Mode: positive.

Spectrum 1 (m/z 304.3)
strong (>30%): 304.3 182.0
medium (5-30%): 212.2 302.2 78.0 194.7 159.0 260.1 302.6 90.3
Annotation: Best ion formula, uncertain: C21H38N+. This scan alone may not settle the call. RT 2674 s.

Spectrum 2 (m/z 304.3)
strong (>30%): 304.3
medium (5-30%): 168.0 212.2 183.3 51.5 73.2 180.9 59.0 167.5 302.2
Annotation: Best ion formula, uncertain: C21H38N+. This scan alone may not settle the call. RT 2404 s.

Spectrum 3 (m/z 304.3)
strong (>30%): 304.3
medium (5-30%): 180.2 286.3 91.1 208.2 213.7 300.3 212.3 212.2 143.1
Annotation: Ion formula C21H38N+; adduct and structure open. This scan alone may not settle the call. RT 2529 s.

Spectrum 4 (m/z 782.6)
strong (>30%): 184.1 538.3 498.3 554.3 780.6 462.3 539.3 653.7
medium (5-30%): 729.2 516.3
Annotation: Best ion formula, uncertain: C44H81NO8P+. This scan alone may not settle the call. RT 1595 s.

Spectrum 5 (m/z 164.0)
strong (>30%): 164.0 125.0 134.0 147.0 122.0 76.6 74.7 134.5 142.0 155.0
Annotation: Reads as inorganic or metal-containing ion. This scan alone may not settle the call. RT 2969 s.

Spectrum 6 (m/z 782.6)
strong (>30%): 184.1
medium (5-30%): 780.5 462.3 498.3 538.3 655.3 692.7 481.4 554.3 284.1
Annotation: Best ion formula, uncertain: C44H81NO8P+. This scan alone may not settle the call. RT 1596 s.

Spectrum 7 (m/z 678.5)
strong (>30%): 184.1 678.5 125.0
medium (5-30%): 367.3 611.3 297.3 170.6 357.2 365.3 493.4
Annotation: Best ion formula, uncertain: C36H73NO8P+. This scan alone may not settle the call. RT 2199 s.

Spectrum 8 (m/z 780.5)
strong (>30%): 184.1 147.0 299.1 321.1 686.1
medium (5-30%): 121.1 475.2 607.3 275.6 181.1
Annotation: Ion formula C42H80NNaO8P+; adduct and structure open. Another ion of the same compound would help confirm this. RT 1740 s.

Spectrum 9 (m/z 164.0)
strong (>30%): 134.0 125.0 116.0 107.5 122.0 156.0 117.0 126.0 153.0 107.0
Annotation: Reads as inorganic or metal-containing ion. This scan alone may not settle the call. RT 2970 s.

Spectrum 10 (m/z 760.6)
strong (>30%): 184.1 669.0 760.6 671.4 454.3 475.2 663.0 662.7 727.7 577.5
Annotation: Best ion formula, uncertain: C42H83NO8P+. This scan alone may not settle the call. RT 1505 s.

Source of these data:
Organism or sample type: Mus musculus
Acquired on: maXis
Study design: Mass spectrometry of mouse samples from a maternal immune stimulation model of autism. Samples cover feces, intestine, cecum, brain and serum, plus plant feed and control runs.
Material: intestine
Study: Autism MIA mouse model 20140808
Keywords: proteomics
